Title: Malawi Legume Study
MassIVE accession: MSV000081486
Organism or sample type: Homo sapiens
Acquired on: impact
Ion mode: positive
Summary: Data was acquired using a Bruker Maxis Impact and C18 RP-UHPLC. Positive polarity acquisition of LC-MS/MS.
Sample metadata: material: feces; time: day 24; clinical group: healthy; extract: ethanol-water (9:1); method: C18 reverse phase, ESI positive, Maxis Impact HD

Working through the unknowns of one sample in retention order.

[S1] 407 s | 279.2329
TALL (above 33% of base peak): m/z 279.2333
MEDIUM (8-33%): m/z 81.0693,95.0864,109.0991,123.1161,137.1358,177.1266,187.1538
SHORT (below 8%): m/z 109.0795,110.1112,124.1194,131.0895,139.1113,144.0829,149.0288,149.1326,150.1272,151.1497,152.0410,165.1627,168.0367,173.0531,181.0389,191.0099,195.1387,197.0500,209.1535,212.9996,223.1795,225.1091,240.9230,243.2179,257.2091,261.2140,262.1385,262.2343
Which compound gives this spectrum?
Composition C18H31O2+; not identified further.

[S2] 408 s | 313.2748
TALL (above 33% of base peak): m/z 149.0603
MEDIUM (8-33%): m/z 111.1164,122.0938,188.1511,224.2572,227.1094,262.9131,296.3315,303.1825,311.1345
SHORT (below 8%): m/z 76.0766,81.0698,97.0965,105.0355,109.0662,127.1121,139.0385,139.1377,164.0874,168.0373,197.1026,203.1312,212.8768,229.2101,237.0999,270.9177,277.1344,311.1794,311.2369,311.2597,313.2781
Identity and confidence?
Ion formula probably C19H37O3+.

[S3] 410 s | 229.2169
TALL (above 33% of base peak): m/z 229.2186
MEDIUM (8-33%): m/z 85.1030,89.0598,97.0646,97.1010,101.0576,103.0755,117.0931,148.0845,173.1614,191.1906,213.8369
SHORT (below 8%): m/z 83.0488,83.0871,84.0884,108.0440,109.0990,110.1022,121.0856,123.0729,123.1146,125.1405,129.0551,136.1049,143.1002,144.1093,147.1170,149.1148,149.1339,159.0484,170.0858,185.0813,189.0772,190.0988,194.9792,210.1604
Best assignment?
By mass alone: 97.1010 C7H13+, 89.0598 C4H9O2+. Commonly read as 89.0598 (polyethylene glycol unit), though other structures fit. No formula scored well. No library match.

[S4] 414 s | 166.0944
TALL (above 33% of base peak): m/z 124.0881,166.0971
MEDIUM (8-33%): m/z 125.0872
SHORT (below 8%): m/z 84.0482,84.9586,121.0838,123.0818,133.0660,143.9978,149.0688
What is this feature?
Ranked ion formulas (unconfirmed): C6H13N3NaO+ (43% of fragment height). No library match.

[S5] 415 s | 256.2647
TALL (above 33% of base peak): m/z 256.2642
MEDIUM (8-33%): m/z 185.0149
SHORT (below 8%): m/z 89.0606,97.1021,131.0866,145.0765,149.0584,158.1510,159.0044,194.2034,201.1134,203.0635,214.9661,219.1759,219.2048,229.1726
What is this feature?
Composition C16H34NO+; not identified further. A better scan would help confirm this.

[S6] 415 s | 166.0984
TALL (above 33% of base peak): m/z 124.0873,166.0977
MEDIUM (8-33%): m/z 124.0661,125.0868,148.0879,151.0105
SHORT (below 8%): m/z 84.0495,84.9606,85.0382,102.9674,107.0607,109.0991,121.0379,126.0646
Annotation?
Ion formula probably C8H12N3O+. A better scan would help confirm this.

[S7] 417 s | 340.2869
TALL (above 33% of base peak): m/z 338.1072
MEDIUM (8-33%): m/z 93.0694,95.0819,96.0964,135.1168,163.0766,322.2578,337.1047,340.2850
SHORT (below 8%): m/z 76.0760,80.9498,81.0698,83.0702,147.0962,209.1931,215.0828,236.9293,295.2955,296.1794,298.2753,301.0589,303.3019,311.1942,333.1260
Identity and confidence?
Composition C20H38NO3+; not identified further. A better scan would help confirm this. Some main peaks are unassigned, so the spectrum may be mixed.

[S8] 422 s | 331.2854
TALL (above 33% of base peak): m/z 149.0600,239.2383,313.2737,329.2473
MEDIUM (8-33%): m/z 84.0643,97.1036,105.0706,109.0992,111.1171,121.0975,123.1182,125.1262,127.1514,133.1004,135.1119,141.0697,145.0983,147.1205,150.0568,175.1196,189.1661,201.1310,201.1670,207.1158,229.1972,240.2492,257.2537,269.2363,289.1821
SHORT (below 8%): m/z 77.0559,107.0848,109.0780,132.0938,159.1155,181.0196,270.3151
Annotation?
Composition C19H39O4+; not identified further.

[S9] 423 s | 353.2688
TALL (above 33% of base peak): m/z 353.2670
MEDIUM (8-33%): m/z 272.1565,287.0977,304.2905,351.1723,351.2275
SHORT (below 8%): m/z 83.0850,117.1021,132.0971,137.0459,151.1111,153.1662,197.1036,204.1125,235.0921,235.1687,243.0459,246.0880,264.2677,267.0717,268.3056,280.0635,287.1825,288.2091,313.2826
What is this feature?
Ion formula probably C21H37O4+. A better scan would help confirm this.

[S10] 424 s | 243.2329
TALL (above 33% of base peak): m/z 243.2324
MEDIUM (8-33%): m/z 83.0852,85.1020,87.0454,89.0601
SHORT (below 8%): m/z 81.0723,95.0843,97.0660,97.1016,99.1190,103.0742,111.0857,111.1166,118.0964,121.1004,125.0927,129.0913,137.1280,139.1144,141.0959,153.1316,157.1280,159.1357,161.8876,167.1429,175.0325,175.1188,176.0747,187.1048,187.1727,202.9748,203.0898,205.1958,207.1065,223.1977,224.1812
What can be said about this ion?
Composition C15H31O2+; not identified further.

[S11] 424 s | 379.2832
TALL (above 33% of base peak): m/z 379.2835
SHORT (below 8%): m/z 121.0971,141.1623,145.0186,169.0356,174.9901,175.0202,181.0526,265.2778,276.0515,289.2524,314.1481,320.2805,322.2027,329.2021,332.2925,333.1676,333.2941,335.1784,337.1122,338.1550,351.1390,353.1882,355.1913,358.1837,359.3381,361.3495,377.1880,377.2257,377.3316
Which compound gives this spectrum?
Ion formula probably C23H39O4+. A better scan would help confirm this.

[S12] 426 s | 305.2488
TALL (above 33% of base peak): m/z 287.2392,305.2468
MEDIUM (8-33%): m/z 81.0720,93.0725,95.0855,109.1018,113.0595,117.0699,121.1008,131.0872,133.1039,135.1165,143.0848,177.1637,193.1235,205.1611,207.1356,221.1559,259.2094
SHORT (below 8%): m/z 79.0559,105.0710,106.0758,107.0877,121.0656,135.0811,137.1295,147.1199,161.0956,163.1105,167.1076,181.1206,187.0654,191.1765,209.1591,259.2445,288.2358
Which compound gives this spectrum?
Tentatively the lipid FA 20:4 (C20H32O2, [M+H]+).
Fragment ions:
305.2468 C20H33O2+ precursor
287.2392 C20H31O+ (H2O lost)
193.1235 C12H17O2+
177.1637 C13H21+
167.1076 C10H15O2+
161.0956 C11H13O+
143.0848 C11H11+
135.1165 C10H15+
135.0811 C9H11O+
121.1008 C9H13+
121.0656 C8H9O+
117.0699 C9H9+
113.0595 C6H9O2+
109.1018 C8H13+
105.0710 C8H9+
95.0855 C7H11+

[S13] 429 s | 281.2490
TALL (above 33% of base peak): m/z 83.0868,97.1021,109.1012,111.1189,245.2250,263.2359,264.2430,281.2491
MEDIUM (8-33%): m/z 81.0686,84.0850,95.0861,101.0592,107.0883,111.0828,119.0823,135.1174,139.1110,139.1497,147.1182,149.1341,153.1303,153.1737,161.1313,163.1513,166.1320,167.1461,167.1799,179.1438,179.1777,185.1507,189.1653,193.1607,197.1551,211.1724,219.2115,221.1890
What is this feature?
Composition C18H33O2+; not identified further. A better scan would help confirm this.
Fragment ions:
281.2491 C18H33O2+ precursor
263.2359 C18H31O+ (H2O lost)
245.2250 C18H29+ (2 H2O lost)
221.1890 C15H25O+ (C3H8O lost)
219.2115 C16H27+ (C2H6O2 lost)
197.1551 C12H21O2+ (C6H12 lost)
179.1438 C12H19O+
167.1799 C12H23+
147.1182 C11H15+
139.1110 C9H15O+
135.1174 C10H15+
109.1012 C8H13+
101.0592 C5H9O2+
97.1021 C7H13+
95.0861 C7H11+
83.0868 C6H11+
81.0686 C6H9+

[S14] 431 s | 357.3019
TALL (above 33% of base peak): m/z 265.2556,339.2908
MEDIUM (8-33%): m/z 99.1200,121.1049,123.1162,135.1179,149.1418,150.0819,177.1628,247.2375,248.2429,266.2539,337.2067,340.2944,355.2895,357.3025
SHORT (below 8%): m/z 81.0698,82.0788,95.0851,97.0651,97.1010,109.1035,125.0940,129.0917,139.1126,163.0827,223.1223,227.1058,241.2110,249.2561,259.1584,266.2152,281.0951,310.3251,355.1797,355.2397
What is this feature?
Composition C21H41O4+; not identified further. Some main peaks are unassigned, so the spectrum may be mixed.

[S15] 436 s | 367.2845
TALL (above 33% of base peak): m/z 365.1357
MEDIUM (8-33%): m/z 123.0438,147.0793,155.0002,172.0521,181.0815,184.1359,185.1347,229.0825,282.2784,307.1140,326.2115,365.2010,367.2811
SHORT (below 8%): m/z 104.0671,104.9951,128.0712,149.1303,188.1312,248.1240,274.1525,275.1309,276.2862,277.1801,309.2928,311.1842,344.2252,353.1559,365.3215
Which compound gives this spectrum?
Ion formula probably C20H40NaO4+. Another ion of the same compound would help confirm this. Some main peaks are unassigned, so the spectrum may be mixed.

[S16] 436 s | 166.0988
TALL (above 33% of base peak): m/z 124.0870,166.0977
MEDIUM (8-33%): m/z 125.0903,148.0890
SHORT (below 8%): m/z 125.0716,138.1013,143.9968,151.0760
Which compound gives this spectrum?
Precursor loses H2O to 148.0890, C2H2O to 124.0870. Ranked ion formulas (unconfirmed): C8H12N3O+ (44% of fragment height). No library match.
